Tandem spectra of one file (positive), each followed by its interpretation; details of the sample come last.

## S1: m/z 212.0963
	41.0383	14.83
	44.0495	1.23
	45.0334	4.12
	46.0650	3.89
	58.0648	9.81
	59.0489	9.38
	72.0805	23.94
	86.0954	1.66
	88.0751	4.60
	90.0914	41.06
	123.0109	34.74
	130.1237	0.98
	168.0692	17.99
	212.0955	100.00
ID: The ion is C7H18NO4S+. Retention time: 24.8 min.
Peak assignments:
- 41.0383 = C3H5+ (C4H13NO4S lost)
- 45.0334 = C2H5O+ (C5H13NO3S lost)
- 46.0650 = C2H8N+ (C5H10O4S lost)
- 58.0648 = C3H8N+ (C4H10O4S lost)
- 59.0489 = C3H7O+ (C4H11NO3S lost)
- 72.0805 = C4H10N+ (C3H8O4S lost)
- 86.0954 = C5H12N+ (C2H6O4S lost)
- 88.0751 = C4H10NO+ (C3H8O3S lost)
- 90.0914 = C4H12NO+ (C3H6O3S lost)
- 123.0109 = C3H7O3S+ (C4H11NO lost)
- 168.0692 = C5H14NO3S+ (C2H4O lost)
- 212.0955 = C7H18NO4S+ precursor
Ranked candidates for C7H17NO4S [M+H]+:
- C[N+](C)(CCO)CCCS(=O)(=O)[O-] (0.30)
- something else (0.70)

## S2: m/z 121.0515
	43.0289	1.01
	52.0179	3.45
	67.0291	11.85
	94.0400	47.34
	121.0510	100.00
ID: Likely Purine, c1ncc2nc[nH]c2n1 (C5H4N4, [M+H]+). Retention time: 24.3 min.
Peak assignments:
- 52.0179 = C3H2N+ (C2H3N3 lost)
- 67.0291 = C3H3N2+ (C2H2N2 lost)
- 94.0400 = C4H4N3+ (HCN lost)
- 121.0510 = C5H5N4+ precursor
Ranked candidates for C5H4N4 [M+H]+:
- Purine, c1ncc2nc[nH]c2n1 (0.86)
- something else (0.14)

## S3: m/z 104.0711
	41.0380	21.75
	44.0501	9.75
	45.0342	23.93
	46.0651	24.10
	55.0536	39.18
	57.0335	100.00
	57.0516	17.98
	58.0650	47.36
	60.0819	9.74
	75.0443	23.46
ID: [M+H]+ of C4H9NO2; probably 3-aminoisobutanoic acid, CC(CN)C(=O)O or a near isomer. Retention time: 24.6 min.
Peak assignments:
- 41.0380 = C3H5+ (CH5NO2 lost)
- 44.0501 = C2H6N+ (C2H4O2 lost)
- 45.0342 = C2H5O+ (C2H5NO lost)
- 46.0651 = C2H8N+ (C2H2O2 lost)
- 57.0335 = C3H5O+ (CH5NO lost)
- 58.0650 = C3H8N+ (CH2O2 lost)
- 75.0443 = C3H7O2+ (CH3N lost)
Ranked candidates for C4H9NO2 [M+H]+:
- 3-aminoisobutanoic acid, CC(CN)C(=O)O (0.45)
- something else (0.55)

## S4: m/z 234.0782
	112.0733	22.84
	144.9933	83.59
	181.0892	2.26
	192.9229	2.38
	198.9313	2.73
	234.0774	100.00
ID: Ion C7H17NNaO4S+, likely [M+Na]+ of C7H17NO4S; structure open. Likely class: Organic sulfonic acids and derivatives. Retention time: 24.8 min.
Peak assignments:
- 112.0733 = C4H11NNaO+ (C3H6O3S lost)
- 144.9933 = C3H6NaO3S+ (C4H11NO lost)
- 234.0774 = C7H17NNaO4S+ precursor
Ranked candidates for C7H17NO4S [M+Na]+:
- C[N+](C)(CCO)CCCS(=O)(=O)[O-] (0.50)
- something else (0.50)

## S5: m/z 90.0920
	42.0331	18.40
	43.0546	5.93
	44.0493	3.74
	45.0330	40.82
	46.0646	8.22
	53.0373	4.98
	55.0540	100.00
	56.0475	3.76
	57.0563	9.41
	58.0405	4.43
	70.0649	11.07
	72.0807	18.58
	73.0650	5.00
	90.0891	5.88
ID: Tentatively Dimethylethanolamine, CN(C)CCO (C4H11NO, [M+H]+). Retention time: 24.3 min.
Peak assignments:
- 42.0331 = C2H4N+ (C2H8O lost)
- 43.0546 = C3H7+ (CH5NO lost)
- 45.0330 = C2H5O+ (C2H7N lost)
- 46.0646 = C2H8N+ (C2H4O lost)
- 55.0540 = C4H7+ (H2O + NH3 lost)
- 72.0807 = C4H10N+ (H2O lost)
- 73.0650 = C4H9O+ (NH3 lost)
Ranked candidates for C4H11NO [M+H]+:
- Dimethylethanolamine, CN(C)CCO (0.57)
- 3-aminobutan-2-ol, CC(N)C(C)O (0.15)
- something else (0.28)

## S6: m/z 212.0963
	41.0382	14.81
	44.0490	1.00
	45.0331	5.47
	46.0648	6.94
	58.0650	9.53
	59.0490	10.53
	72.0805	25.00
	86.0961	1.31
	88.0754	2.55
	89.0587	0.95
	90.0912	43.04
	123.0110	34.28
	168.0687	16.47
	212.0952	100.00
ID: The ion is C7H18NO4S+. Likely class: Organic sulfonic acids and derivatives. Retention time: 24.4 min.
Peak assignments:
- 41.0382 = C3H5+ (C4H13NO4S lost)
- 45.0331 = C2H5O+ (C5H13NO3S lost)
- 46.0648 = C2H8N+ (C5H10O4S lost)
- 58.0650 = C3H8N+ (C4H10O4S lost)
- 59.0490 = C3H7O+ (C4H11NO3S lost)
- 72.0805 = C4H10N+ (C3H8O4S lost)
- 88.0754 = C4H10NO+ (C3H8O3S lost)
- 90.0912 = C4H12NO+ (C3H6O3S lost)
- 123.0110 = C3H7O3S+ (C4H11NO lost)
- 168.0687 = C5H14NO3S+ (C2H4O lost)
- 212.0952 = C7H18NO4S+ precursor
Ranked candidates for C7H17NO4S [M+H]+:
- C[N+](C)(CCO)CCCS(=O)(=O)[O-] (0.30)
- something else (0.70)

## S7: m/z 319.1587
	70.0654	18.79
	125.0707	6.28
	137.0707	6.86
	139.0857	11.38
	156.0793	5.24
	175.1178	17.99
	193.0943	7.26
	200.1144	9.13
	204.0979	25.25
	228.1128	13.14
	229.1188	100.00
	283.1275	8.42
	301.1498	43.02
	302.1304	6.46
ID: Small ions: 137.0707 C7H9N2O+, 125.0707 C6H9N2O+, 70.0654 C4H8N+. Possible markers: 70.0654 (proline immonium). No confident formula. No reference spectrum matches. Retention time: 24.5 min.

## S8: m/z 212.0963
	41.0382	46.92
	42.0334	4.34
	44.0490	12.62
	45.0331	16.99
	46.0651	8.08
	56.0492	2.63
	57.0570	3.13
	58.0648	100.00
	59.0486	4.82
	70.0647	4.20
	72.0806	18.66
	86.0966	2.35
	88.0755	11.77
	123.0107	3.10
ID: Likely C[N+](C)(CCO)CCCS(=O)(=O)[O-] (C7H18NO4S, [M]+). Likely class: Organic sulfonic acids and derivatives. Retention time: 25.4 min.
Peak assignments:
- 41.0382 = C3H5+ (C4H13NO4S lost)
- 42.0334 = C2H4N+ (C5H14O4S lost)
- 44.0490 = C2H6N+ (C5H12O4S lost)
- 45.0331 = C2H5O+ (C5H13NO3S lost)
- 46.0651 = C2H8N+ (C5H10O4S lost)
- 58.0648 = C3H8N+ dimethyliminium
- 59.0486 = C3H7O+ (C4H11NO3S lost)
- 70.0647 = C4H8N+ (C3H10O4S lost)
- 72.0806 = C4H10N+ (C3H8O4S lost)
- 88.0755 = C4H10NO+ (C3H8O3S lost)
Ranked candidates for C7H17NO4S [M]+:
- C[N+](C)(CCO)CCCS(=O)(=O)[O-] (0.81)
- something else (0.19)

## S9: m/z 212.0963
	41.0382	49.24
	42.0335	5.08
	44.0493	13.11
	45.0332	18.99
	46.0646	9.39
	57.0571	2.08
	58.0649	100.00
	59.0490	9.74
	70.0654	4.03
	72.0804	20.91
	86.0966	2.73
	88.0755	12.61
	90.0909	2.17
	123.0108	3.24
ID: Likely C[N+](C)(CCO)CCCS(=O)(=O)[O-] (C7H18NO4S, [M]+). Likely class: Organic sulfonic acids and derivatives. Retention time: 24.9 min.
Peak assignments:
- 41.0382 = C3H5+ (C4H13NO4S lost)
- 42.0335 = C2H4N+ (C5H14O4S lost)
- 44.0493 = C2H6N+ (C5H12O4S lost)
- 45.0332 = C2H5O+ (C5H13NO3S lost)
- 46.0646 = C2H8N+ (C5H10O4S lost)
- 58.0649 = C3H8N+ dimethyliminium
- 59.0490 = C3H7O+ (C4H11NO3S lost)
- 70.0654 = C4H8N+ (C3H10O4S lost)
- 72.0804 = C4H10N+ (C3H8O4S lost)
- 88.0755 = C4H10NO+ (C3H8O3S lost)
Ranked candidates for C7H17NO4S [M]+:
- C[N+](C)(CCO)CCCS(=O)(=O)[O-] (0.81)
- something else (0.19)

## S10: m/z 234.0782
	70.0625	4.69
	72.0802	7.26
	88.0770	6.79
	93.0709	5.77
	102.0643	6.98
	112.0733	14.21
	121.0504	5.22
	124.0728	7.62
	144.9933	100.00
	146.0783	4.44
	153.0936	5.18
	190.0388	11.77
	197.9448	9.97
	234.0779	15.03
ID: Ion C7H17NNaO4S+, likely [M+Na]+ of C7H17NO4S; structure open. A better scan would help confirm this. Retention time: 24.2 min.
Peak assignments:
- 72.0802 = C4H10N+ (C3H7NaO4S lost)
- 112.0733 = C4H11NNaO+ (C3H6O3S lost)
- 124.0728 = C5H11NNaO+ (C2H6O3S lost)
- 144.9933 = C3H6NaO3S+ (C4H11NO lost)
- 234.0779 = C7H17NNaO4S+ precursor
Ranked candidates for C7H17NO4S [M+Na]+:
- C[N+](C)(CCO)CCCS(=O)(=O)[O-] (0.43)
- something else (0.57)

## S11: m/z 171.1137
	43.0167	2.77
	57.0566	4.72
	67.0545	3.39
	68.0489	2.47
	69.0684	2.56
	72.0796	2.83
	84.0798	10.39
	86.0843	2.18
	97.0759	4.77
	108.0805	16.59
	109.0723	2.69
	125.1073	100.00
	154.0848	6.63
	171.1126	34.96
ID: Ion C8H15N2O2+, likely [M+H]+ of C8H14N2O2; structure open. Retention time: 25.8 min.
Peak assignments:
- 84.0798 = C5H10N+ (C3H5NO2 lost)
- 97.0759 = C5H9N2+ (C3H6O2 lost)
- 108.0805 = C7H10N+ (CH5NO2 lost)
- 125.1073 = C7H13N2+ (CH2O2 lost)
- 171.1126 = C8H15N2O2+ precursor

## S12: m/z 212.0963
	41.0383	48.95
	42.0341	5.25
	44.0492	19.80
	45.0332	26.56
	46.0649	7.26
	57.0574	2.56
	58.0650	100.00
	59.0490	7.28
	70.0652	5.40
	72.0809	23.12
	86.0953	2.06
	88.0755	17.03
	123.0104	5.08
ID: Likely C[N+](C)(CCO)CCCS(=O)(=O)[O-] (C7H18NO4S, [M]+). Likely class: Organic sulfonic acids and derivatives. Retention time: 24.4 min.
Peak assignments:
- 41.0383 = C3H5+ (C4H13NO4S lost)
- 42.0341 = C2H4N+ (C5H14O4S lost)
- 44.0492 = C2H6N+ (C5H12O4S lost)
- 45.0332 = C2H5O+ (C5H13NO3S lost)
- 46.0649 = C2H8N+ (C5H10O4S lost)
- 58.0650 = C3H8N+ dimethyliminium
- 59.0490 = C3H7O+ (C4H11NO3S lost)
- 70.0652 = C4H8N+ (C3H10O4S lost)
- 72.0809 = C4H10N+ (C3H8O4S lost)
- 88.0755 = C4H10NO+ (C3H8O3S lost)
- 123.0104 = C3H7O3S+ (C4H11NO lost)
Ranked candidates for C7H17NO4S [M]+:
- C[N+](C)(CCO)CCCS(=O)(=O)[O-] (0.81)
- something else (0.19)

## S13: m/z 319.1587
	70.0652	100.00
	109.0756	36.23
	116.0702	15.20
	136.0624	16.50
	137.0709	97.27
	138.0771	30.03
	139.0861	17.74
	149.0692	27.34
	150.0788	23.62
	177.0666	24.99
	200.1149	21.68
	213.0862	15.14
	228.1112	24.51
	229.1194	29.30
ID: Small ions: 139.0861 C7H11N2O+, 137.0709 C7H9N2O+, 116.0702 C5H10NO2+, 109.0756 C6H9N2+, 70.0652 C4H8N+. Possible markers: 70.0652 (proline immonium). Tentative formulas, best first: C18H24ClN2O+ (43% of fragment height). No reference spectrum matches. Retention time: 24.5 min.

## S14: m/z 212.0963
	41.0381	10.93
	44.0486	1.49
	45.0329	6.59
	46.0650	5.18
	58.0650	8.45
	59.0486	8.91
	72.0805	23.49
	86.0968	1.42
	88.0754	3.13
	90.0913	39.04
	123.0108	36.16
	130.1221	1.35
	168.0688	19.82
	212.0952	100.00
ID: The ion is C7H18NO4S+. Likely class: Organic sulfonic acids and derivatives. Retention time: 25.9 min.
Peak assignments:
- 41.0381 = C3H5+ (C4H13NO4S lost)
- 45.0329 = C2H5O+ (C5H13NO3S lost)
- 46.0650 = C2H8N+ (C5H10O4S lost)
- 58.0650 = C3H8N+ (C4H10O4S lost)
- 59.0486 = C3H7O+ (C4H11NO3S lost)
- 72.0805 = C4H10N+ (C3H8O4S lost)
- 88.0754 = C4H10NO+ (C3H8O3S lost)
- 90.0913 = C4H12NO+ (C3H6O3S lost)
- 123.0108 = C3H7O3S+ (C4H11NO lost)
- 168.0688 = C5H14NO3S+ (C2H4O lost)
- 212.0952 = C7H18NO4S+ precursor
Ranked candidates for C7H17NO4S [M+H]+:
- C[N+](C)(CCO)CCCS(=O)(=O)[O-] (0.30)
- something else (0.70)

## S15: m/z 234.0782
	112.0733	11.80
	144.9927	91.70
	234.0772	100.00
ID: Ion C7H17NNaO4S+, likely [M+Na]+ of C7H17NO4S; structure open. Likely class: Organic sulfonic acids and derivatives. Retention time: 24.2 min.
Peak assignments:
- 112.0733 = C4H11NNaO+ (C3H6O3S lost)
- 144.9927 = C3H6NaO3S+ (C4H11NO lost)
- 234.0772 = C7H17NNaO4S+ precursor
Ranked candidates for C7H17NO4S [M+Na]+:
- C[N+](C)(CCO)CCCS(=O)(=O)[O-] (0.51)
- something else (0.49)

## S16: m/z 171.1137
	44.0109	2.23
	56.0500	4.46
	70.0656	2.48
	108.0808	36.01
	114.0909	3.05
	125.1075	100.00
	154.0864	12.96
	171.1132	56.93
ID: Ion C8H15N2O2+, likely [M+H]+ of C8H14N2O2; structure open. Retention time: 24.2 min.
Peak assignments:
- 56.0500 = C3H6N+ (C5H9NO2 lost)
- 108.0808 = C7H10N+ (CH5NO2 lost)
- 125.1075 = C7H13N2+ (CH2O2 lost)
- 154.0864 = C8H12NO2+ (NH3 lost)
- 171.1132 = C8H15N2O2+ precursor

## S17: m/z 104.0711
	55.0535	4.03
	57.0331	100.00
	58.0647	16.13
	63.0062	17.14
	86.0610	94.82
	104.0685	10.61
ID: Tentatively 3-aminoisobutanoic acid, CC(CN)C(=O)O or a related isomer (C4H9NO2, [M+H]+). Retention time: 25.5 min.
Peak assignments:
- 57.0331 = C3H5O+ (CH5NO lost)
- 58.0647 = C3H8N+ (CH2O2 lost)
Ranked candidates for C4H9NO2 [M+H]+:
- 3-aminoisobutanoic acid, CC(CN)C(=O)O (0.39)
- something else (0.61)

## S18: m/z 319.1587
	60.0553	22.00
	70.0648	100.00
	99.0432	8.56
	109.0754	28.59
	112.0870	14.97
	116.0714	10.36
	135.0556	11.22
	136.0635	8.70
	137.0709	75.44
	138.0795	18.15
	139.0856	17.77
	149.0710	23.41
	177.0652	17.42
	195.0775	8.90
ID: Small ions: 137.0709 C7H9N2O+, 112.0870 C5H10N3+, 70.0648 C4H8N+. Possible markers: 70.0648 (proline immonium). No confident formula. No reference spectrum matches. Retention time: 24.5 min.

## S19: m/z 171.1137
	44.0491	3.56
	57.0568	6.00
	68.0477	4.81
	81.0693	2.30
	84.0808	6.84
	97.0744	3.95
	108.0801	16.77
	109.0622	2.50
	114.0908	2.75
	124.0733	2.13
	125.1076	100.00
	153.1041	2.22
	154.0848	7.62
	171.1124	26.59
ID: Ion C8H15N2O2+, likely [M+H]+ of C8H14N2O2; structure open. Retention time: 25.3 min.
Peak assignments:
- 84.0808 = C5H10N+ (C3H5NO2 lost)
- 108.0801 = C7H10N+ (CH5NO2 lost)
- 125.1076 = C7H13N2+ (CH2O2 lost)
- 171.1124 = C8H15N2O2+ precursor

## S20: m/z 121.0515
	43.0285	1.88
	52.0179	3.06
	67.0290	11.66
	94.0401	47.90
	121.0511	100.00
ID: Likely Purine, c1ncc2nc[nH]c2n1 (C5H4N4, [M+H]+). Retention time: 24.9 min.
Peak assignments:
- 52.0179 = C3H2N+ (C2H3N3 lost)
- 67.0290 = C3H3N2+ (C2H2N2 lost)
- 94.0401 = C4H4N3+ (HCN lost)
- 121.0511 = C5H5N4+ precursor
Ranked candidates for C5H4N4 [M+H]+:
- Purine, c1ncc2nc[nH]c2n1 (0.86)
- something else (0.14)

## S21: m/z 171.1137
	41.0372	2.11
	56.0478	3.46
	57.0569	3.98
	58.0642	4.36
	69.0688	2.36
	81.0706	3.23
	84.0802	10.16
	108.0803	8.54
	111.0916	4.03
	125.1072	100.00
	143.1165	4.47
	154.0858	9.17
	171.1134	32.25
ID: Ion C8H15N2O2+, likely [M+H]+ of C8H14N2O2; structure open. Retention time: 24.7 min.
Peak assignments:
- 58.0642 = C3H8N+ (C5H7NO2 lost)
- 84.0802 = C5H10N+ (C3H5NO2 lost)
- 108.0803 = C7H10N+ (CH5NO2 lost)
- 111.0916 = C6H11N2+ (C2H4O2 lost)
- 125.1072 = C7H13N2+ (CH2O2 lost)
- 154.0858 = C8H12NO2+ (NH3 lost)
- 171.1134 = C8H15N2O2+ precursor

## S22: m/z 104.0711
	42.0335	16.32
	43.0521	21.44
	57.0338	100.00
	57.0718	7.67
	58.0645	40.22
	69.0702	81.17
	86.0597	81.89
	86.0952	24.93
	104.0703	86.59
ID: Likely 3-aminoisobutanoic acid, CC(CN)C(=O)O (C4H9NO2, [M+H]+). Likely class: Carboxylic acids and derivatives. Retention time: 24.6 min.
Peak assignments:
- 42.0335 = C2H4N+ (C2H6O2 lost)
- 57.0338 = C3H5O+ (CH5NO lost)
- 58.0645 = C3H8N+ (CH2O2 lost)
- 86.0597 = C4H8NO+ (H2O lost)
- 104.0703 = C4H10NO2+ precursor
Ranked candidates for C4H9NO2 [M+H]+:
- 3-aminoisobutanoic acid, CC(CN)C(=O)O (0.83)
- something else (0.17)

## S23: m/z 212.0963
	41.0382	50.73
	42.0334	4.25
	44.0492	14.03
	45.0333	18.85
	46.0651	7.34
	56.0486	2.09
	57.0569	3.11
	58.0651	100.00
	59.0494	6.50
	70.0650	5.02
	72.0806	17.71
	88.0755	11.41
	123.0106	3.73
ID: Likely C[N+](C)(CCO)CCCS(=O)(=O)[O-] (C7H18NO4S, [M]+). Likely class: Organic sulfonic acids and derivatives. Retention time: 24.4 min.
Peak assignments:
- 41.0382 = C3H5+ (C4H13NO4S lost)
- 42.0334 = C2H4N+ (C5H14O4S lost)
- 44.0492 = C2H6N+ (C5H12O4S lost)
- 45.0333 = C2H5O+ (C5H13NO3S lost)
- 46.0651 = C2H8N+ (C5H10O4S lost)
- 58.0651 = C3H8N+ dimethyliminium
- 59.0494 = C3H7O+ (C4H11NO3S lost)
- 70.0650 = C4H8N+ (C3H10O4S lost)
- 72.0806 = C4H10N+ (C3H8O4S lost)
- 88.0755 = C4H10NO+ (C3H8O3S lost)
Ranked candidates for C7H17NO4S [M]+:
- C[N+](C)(CCO)CCCS(=O)(=O)[O-] (0.81)
- something else (0.19)

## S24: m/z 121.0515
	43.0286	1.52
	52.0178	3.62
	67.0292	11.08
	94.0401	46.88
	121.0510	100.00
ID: Likely Purine, c1ncc2nc[nH]c2n1 (C5H4N4, [M+H]+). Retention time: 24.4 min.
Peak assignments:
- 52.0178 = C3H2N+ (C2H3N3 lost)
- 67.0292 = C3H3N2+ (C2H2N2 lost)
- 94.0401 = C4H4N3+ (HCN lost)
- 121.0510 = C5H5N4+ precursor
Ranked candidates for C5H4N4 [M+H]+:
- Purine, c1ncc2nc[nH]c2n1 (0.86)
- something else (0.14)

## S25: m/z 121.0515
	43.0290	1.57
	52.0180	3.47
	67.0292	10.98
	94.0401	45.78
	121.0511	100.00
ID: Likely Purine, c1ncc2nc[nH]c2n1 (C5H4N4, [M+H]+). Retention time: 24.9 min.
Peak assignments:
- 52.0180 = C3H2N+ (C2H3N3 lost)
- 67.0292 = C3H3N2+ (C2H2N2 lost)
- 94.0401 = C4H4N3+ (HCN lost)
- 121.0511 = C5H5N4+ precursor
Ranked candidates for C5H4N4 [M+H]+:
- Purine, c1ncc2nc[nH]c2n1 (0.86)
- something else (0.14)

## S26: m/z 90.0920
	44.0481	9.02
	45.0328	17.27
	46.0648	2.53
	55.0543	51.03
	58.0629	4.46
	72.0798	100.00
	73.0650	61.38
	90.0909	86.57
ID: Tentatively Dimethylethanolamine, CN(C)CCO (C4H11NO, [M+H]+). Retention time: 25.3 min.
Peak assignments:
- 45.0328 = C2H5O+ (C2H7N lost)
- 55.0543 = C4H7+ (H2O + NH3 lost)
- 72.0798 = C4H10N+ (H2O lost)
- 73.0650 = C4H9O+ (NH3 lost)
- 90.0909 = C4H12NO+ precursor
Ranked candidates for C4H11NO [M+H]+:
- Dimethylethanolamine, CN(C)CCO (0.53)
- 3-aminobutan-2-ol, CC(N)C(C)O (0.15)
- something else (0.32)

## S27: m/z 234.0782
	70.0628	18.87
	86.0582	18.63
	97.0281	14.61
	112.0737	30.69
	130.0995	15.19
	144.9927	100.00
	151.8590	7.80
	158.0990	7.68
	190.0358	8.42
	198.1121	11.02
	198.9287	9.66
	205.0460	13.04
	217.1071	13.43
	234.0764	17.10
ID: Ion C7H17NNaO4S+, likely [M+Na]+ of C7H17NO4S; structure open. Likely class: Organic sulfonic acids and derivatives. A better scan would help confirm this. Retention time: 25.2 min.
Peak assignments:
- 97.0281 = C5H5O2+ (C2H12NNaO2S lost)
- 112.0737 = C4H11NNaO+ (C3H6O3S lost)
- 144.9927 = C3H6NaO3S+ (C4H11NO lost)
- 234.0764 = C7H17NNaO4S+ precursor
Ranked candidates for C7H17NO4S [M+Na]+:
- C[N+](C)(CCO)CCCS(=O)(=O)[O-] (0.48)
- something else (0.52)

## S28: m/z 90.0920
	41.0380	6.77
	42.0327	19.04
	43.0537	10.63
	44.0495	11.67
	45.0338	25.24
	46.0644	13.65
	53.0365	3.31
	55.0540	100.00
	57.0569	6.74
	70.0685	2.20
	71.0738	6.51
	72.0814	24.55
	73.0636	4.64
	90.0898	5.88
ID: Tentatively Dimethylethanolamine, CN(C)CCO (C4H11NO, [M+H]+). Retention time: 24.7 min.
Peak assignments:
- 41.0380 = C3H5+ (CH7NO lost)
- 43.0537 = C3H7+ (CH5NO lost)
- 44.0495 = C2H6N+ (C2H6O lost)
- 45.0338 = C2H5O+ (C2H7N lost)
- 46.0644 = C2H8N+ (C2H4O lost)
- 55.0540 = C4H7+ (H2O + NH3 lost)
- 72.0814 = C4H10N+ (H2O lost)
Ranked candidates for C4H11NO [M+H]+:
- Dimethylethanolamine, CN(C)CCO (0.57)
- 3-aminobutan-2-ol, CC(N)C(C)O (0.15)
- something else (0.28)

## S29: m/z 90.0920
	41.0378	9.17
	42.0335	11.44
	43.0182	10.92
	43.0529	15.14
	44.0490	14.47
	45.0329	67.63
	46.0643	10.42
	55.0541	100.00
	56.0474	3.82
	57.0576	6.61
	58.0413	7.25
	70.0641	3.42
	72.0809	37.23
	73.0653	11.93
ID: Tentatively Dimethylethanolamine, CN(C)CCO (C4H11NO, [M+H]+). Retention time: 24.3 min.
Peak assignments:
- 41.0378 = C3H5+ (CH7NO lost)
- 42.0335 = C2H4N+ (C2H8O lost)
- 43.0182 = C2H3O+ (C2H9N lost)
- 44.0490 = C2H6N+ (C2H6O lost)
- 45.0329 = C2H5O+ (C2H7N lost)
- 46.0643 = C2H8N+ (C2H4O lost)
- 55.0541 = C4H7+ (H2O + NH3 lost)
- 72.0809 = C4H10N+ (H2O lost)
- 73.0653 = C4H9O+ (NH3 lost)
Ranked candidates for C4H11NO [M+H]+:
- Dimethylethanolamine, CN(C)CCO (0.57)
- 3-aminobutan-2-ol, CC(N)C(C)O (0.15)
- something else (0.28)

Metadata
Source: Mus musculus
Instrument: Agilent 6545 series quadrupole
Sample metadata: mouse group: C; treatment: naive, no treatment; material: feces; time: day 0; strain: C57BL/6
Study: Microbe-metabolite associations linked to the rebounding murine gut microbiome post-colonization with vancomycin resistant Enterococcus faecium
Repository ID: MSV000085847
